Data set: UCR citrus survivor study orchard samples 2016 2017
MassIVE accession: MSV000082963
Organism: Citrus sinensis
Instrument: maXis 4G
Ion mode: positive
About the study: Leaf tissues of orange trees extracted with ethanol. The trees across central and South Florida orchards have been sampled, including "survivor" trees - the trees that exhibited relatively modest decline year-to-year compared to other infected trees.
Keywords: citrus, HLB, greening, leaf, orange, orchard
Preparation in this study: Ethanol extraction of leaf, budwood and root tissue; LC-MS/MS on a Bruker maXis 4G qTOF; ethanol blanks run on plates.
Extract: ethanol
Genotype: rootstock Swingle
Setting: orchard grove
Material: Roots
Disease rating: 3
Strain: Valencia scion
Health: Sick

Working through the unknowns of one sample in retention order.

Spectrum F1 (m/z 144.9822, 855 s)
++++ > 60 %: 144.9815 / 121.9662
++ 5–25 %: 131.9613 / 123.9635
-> Likely inorganic or metal-containing ion. Confidence 0.80.

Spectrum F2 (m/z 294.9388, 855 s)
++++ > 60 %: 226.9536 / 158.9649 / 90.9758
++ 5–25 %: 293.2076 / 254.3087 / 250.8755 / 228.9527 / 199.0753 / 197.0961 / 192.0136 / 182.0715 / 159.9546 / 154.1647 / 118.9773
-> Likely salt cluster ion: C4O4F6Na3+. Confidence 0.97.

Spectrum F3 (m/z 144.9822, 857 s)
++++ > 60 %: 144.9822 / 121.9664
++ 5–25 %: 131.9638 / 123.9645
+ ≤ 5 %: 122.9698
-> Likely inorganic or metal-containing ion. Confidence 0.80.

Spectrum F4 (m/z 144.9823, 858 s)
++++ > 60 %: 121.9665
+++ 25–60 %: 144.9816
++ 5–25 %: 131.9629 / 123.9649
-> Likely inorganic or metal-containing ion. Confidence 0.80.

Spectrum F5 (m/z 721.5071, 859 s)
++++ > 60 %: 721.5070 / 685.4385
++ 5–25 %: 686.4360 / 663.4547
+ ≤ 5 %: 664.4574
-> Best ion formula, uncertain: C44H70N2O4P+. Another ion of the same compound would help confirm this. Much of the strong signal is not assigned to this ion.

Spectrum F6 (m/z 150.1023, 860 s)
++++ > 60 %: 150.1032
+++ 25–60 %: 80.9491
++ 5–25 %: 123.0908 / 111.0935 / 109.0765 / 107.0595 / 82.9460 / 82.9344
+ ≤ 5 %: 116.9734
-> Best ion formula, uncertain: C8H12N3+. This scan alone may not settle the call.

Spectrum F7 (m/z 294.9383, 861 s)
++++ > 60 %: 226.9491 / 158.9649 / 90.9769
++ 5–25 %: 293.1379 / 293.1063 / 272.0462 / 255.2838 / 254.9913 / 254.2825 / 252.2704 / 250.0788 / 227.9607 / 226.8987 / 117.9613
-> Likely inorganic or metal-containing ion. Confidence 0.80.

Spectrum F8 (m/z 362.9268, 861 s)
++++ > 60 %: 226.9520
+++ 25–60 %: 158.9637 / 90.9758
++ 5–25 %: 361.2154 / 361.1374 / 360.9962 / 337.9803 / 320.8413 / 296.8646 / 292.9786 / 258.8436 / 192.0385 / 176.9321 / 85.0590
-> Likely inorganic or metal-containing ion. Confidence 0.80.

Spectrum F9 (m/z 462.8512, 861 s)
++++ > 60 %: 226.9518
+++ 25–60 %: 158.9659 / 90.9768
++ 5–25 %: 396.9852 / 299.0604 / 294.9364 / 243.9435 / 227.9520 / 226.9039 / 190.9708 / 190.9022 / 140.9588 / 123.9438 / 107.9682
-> Likely inorganic or metal-containing ion. Confidence 0.80.

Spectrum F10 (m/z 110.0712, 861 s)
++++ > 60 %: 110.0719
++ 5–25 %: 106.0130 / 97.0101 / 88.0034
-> Ion C5H8N3+, likely [M+H]+ of C5H7N3; structure open.

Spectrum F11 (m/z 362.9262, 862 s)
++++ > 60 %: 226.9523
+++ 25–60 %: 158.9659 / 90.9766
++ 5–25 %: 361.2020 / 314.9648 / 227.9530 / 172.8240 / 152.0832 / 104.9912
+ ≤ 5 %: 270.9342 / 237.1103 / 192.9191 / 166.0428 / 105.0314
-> Likely inorganic or metal-containing ion. Confidence 0.80.

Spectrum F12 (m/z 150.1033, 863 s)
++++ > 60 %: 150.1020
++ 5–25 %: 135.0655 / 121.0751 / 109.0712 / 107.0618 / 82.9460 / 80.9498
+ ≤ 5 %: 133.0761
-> Best ion formula, uncertain: C8H12N3+. This scan alone may not settle the call.

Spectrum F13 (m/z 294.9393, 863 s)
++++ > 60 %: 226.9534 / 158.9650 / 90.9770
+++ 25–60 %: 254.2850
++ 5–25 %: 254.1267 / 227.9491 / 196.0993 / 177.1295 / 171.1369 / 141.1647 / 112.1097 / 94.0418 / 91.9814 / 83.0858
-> Likely inorganic or metal-containing ion. Confidence 0.80.

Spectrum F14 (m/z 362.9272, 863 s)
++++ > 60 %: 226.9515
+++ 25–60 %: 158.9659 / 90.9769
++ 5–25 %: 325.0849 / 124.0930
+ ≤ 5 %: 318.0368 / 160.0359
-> Likely inorganic or metal-containing ion. Confidence 0.80.

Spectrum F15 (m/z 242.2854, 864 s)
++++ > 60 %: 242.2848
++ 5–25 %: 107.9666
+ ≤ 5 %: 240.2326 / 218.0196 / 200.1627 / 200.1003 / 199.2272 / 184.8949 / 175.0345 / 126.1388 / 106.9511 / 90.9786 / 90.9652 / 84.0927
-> Best ion formula, uncertain: C16H36N+. This scan alone may not settle the call.

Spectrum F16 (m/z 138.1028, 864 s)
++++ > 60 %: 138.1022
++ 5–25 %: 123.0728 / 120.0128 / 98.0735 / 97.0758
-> The ion is C7H12N3+.

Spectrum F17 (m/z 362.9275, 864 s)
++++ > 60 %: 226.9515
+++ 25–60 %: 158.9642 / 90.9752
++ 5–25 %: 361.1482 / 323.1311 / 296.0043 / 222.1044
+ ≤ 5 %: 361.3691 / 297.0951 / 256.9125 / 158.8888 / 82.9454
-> Likely inorganic or metal-containing ion. This scan alone may not settle the call. Confidence 0.78.

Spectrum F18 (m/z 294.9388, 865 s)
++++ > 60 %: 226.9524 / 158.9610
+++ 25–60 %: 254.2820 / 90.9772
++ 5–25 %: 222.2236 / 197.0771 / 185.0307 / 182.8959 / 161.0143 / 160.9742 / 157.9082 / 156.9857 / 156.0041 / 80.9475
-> Likely inorganic or metal-containing ion. Confidence 0.80.

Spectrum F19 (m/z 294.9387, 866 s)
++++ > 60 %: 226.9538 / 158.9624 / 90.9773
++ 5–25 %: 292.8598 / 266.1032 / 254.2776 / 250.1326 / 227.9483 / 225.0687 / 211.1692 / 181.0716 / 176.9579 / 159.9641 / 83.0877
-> Likely salt cluster ion: C4O4F6Na3+. Confidence 0.97.

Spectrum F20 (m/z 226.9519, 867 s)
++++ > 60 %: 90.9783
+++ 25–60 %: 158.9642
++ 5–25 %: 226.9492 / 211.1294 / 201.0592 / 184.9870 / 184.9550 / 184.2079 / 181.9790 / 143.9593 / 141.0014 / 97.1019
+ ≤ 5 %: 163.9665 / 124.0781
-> Likely salt cluster ion: C3H3O6Na4+. This scan alone may not settle the call. Confidence 0.95.

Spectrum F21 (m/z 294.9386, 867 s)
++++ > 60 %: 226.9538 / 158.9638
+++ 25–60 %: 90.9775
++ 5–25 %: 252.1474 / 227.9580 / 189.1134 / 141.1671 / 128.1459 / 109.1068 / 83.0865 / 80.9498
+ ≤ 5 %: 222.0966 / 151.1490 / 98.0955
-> Likely salt cluster ion: C4O4F6Na3+. Confidence 0.97.

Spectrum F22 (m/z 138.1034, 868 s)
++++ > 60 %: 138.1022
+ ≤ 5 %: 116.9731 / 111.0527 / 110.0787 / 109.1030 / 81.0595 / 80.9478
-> Best ion formula, uncertain: C7H12N3+. This scan alone may not settle the call.

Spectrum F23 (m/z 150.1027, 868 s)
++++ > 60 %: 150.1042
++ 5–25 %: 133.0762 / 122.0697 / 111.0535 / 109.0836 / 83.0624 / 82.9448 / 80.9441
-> Best ion formula, uncertain: C8H12N3+. This scan alone may not settle the call.

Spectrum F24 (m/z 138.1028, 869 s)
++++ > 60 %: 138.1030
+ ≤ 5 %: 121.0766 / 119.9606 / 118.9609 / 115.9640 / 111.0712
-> Best ion formula, uncertain: C7H12N3+.

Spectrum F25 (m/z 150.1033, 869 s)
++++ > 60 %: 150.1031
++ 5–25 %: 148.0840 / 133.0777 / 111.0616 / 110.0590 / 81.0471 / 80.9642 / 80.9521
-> Best ion formula, uncertain: C8H12N3+. This scan alone may not settle the call.

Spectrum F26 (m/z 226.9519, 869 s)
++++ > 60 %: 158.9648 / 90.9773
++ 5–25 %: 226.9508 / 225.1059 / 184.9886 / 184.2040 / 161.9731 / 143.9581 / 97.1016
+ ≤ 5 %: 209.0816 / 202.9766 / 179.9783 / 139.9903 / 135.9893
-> Likely inorganic or metal-containing ion. Confidence 0.80.

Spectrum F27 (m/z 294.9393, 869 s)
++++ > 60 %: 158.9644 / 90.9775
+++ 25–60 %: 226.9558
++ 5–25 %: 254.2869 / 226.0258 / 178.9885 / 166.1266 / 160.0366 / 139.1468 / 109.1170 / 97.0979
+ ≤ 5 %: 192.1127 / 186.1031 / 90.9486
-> Likely inorganic or metal-containing ion. Confidence 0.80.

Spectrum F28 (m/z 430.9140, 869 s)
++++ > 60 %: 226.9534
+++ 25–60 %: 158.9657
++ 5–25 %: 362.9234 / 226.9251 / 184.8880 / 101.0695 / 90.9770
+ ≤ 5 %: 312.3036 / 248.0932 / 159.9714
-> Likely inorganic or metal-containing ion. Confidence 0.80.

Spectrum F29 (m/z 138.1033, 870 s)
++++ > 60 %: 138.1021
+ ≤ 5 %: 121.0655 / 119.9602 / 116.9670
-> Best ion formula, uncertain: C7H12N3+.
